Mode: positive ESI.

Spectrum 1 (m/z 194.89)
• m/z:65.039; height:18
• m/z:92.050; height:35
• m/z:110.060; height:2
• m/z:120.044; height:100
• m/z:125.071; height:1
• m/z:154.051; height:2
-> No confident formula. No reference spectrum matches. Eluted at 451 s.

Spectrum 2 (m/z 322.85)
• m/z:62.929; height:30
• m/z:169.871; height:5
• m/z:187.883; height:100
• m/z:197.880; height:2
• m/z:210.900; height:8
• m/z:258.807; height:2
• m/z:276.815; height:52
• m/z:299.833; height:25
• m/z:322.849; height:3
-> Likely inorganic or metal-containing ion. Confidence 0.80. Eluted at 452 s.

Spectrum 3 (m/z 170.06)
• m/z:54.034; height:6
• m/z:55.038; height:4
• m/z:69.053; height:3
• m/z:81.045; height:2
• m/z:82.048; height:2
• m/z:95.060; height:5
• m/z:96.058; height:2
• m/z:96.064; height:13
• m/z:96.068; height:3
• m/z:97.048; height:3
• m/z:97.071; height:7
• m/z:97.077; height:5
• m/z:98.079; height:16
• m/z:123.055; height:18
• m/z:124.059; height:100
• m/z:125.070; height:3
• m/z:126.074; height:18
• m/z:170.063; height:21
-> Fragments with one fitting formula: 95.060 C5H7N2+, 54.034 C3H4N+. No confident formula. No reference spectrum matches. Eluted at 457 s.

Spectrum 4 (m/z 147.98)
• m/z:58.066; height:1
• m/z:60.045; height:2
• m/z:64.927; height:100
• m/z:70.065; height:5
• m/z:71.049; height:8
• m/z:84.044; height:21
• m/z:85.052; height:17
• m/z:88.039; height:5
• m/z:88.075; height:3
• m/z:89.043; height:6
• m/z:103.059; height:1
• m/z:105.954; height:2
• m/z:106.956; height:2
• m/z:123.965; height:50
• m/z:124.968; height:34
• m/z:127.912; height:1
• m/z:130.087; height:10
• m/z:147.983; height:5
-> Likely inorganic or metal-containing ion. A better scan would help confirm this. Confidence 0.78. Eluted at 455 s.

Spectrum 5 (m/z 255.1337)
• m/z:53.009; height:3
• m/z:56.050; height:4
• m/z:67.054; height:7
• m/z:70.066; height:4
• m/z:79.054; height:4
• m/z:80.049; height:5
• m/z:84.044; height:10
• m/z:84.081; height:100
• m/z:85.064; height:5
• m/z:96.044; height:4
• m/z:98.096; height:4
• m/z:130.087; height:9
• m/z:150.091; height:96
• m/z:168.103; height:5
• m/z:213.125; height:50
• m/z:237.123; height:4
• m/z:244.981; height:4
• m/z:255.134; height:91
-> Fragments with one fitting formula: 150.091 C9H12NO+, 84.081 C5H10N+, 84.044 C4H6NO+, 67.054 C5H7+. Often a marker: 84.081 (lysine or pipecolate immonium); isomers are possible. No confident formula. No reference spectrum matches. Eluted at 454 s.

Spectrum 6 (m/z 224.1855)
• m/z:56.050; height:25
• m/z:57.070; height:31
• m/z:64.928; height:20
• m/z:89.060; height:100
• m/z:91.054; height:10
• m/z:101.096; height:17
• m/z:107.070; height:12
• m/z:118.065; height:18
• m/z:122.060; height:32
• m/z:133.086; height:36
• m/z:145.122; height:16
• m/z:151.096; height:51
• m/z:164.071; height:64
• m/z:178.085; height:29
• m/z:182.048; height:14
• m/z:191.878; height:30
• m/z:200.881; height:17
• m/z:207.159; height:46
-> Fragments with one fitting formula: 107.070 C4H11O3+. No confident formula. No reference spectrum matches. Eluted at 453 s.

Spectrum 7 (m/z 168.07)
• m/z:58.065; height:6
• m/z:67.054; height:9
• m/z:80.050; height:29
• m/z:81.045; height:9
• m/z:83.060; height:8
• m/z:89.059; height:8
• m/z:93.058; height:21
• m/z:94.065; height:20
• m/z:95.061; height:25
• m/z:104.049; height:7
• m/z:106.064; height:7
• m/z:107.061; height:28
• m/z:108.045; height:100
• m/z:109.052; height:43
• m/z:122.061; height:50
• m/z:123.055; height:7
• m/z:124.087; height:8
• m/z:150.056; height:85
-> Fragments with one fitting formula: 95.061 C5H7N2+, 94.065 C6H8N+, 58.065 C3H8N+. No confident formula. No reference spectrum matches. Eluted at 455 s.

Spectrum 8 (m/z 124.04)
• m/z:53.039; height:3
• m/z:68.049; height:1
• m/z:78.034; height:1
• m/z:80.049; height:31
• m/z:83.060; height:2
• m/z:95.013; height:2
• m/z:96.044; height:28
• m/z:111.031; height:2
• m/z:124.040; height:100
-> Fragments with one fitting formula: 96.044 C5H6NO+, 95.013 C5H3O2+, 80.049 C5H6N+. No confident formula. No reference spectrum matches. Eluted at 454 s.

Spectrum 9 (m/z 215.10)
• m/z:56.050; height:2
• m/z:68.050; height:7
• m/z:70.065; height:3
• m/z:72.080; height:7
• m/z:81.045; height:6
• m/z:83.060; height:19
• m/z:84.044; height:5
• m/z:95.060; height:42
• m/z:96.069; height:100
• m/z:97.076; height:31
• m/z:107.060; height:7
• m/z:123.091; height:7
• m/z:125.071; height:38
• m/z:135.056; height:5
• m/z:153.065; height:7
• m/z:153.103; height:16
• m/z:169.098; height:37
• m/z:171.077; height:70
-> Fragments with one fitting formula: 72.080 C4H10N+. No confident formula. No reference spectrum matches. Eluted at 452 s.

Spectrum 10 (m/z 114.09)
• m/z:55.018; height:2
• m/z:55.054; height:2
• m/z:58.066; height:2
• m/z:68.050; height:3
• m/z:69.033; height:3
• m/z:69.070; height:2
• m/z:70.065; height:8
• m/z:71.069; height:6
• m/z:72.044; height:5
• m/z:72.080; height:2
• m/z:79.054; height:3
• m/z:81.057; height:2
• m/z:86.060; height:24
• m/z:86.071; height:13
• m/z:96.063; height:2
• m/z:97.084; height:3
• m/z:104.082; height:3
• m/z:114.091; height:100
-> Fragments with one fitting formula: 86.071 C3H8N3+, 86.060 C4H8NO+, 72.080 C4H10N+, 72.044 C3H6NO+, 70.065 C4H8N+, 69.070 C5H9+, 69.033 C4H5O+, 68.050 C4H6N+, 58.066 C3H8N+, 55.054 C4H7+, 55.018 C3H3O+. Often a marker: 70.065 (proline immonium); isomers are possible. No confident formula. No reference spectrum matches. Eluted at 451 s.

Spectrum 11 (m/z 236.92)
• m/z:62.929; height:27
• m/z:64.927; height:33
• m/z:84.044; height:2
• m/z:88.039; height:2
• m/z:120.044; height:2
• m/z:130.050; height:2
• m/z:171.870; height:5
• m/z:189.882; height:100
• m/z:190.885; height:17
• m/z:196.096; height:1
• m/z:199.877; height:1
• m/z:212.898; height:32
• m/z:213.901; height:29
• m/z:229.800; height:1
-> Likely inorganic or metal-containing ion. Confidence 0.80. Eluted at 450 s.

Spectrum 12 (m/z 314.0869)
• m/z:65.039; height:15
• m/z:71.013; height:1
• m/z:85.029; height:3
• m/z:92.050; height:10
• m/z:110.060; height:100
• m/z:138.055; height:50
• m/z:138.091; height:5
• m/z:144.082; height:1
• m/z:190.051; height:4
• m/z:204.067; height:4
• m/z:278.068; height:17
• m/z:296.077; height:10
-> Fragments with one fitting formula: 110.060 C6H8NO+, 92.050 C6H6N+, 65.039 C5H5+. No confident formula. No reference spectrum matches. Eluted at 456 s.

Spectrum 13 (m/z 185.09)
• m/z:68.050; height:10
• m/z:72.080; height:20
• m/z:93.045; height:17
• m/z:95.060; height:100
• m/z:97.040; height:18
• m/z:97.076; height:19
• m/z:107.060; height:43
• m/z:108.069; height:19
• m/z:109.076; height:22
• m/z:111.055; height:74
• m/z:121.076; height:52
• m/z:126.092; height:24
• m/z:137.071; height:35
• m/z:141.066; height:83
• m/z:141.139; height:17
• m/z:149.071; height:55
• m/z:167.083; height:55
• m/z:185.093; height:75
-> Fragments with one fitting formula: 141.066 C6H9N2O2+, 111.055 C5H7N2O+, 107.060 C6H7N2+, 97.076 C5H9N2+, 95.060 C5H7N2+, 93.045 C5H5N2+, 72.080 C4H10N+. No confident formula. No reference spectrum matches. Eluted at 458 s.

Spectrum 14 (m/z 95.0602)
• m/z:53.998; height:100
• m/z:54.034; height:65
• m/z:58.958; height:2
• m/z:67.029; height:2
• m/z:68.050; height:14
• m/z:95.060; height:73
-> Fragments with one fitting formula: 68.050 C4H6N+. No confident formula. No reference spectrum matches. Eluted at 451 s.

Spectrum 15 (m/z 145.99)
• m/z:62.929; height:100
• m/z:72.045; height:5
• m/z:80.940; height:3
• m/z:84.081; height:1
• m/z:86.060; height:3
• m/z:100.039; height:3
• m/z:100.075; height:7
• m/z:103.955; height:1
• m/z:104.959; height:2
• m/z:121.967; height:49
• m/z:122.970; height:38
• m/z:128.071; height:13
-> Likely inorganic or metal-containing ion. Confidence 0.80. Eluted at 453 s.

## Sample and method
Organism or sample type: Homo sapiens
Instrument: Q Exactive
Clinical group: resistant hypertension patients
Extract: chloroform/methanol/water (1:3:1)
Material: urine
Method: pHILIC, Q Exactive, positive mode MS/MS
Smoking: NonSmoker
Title: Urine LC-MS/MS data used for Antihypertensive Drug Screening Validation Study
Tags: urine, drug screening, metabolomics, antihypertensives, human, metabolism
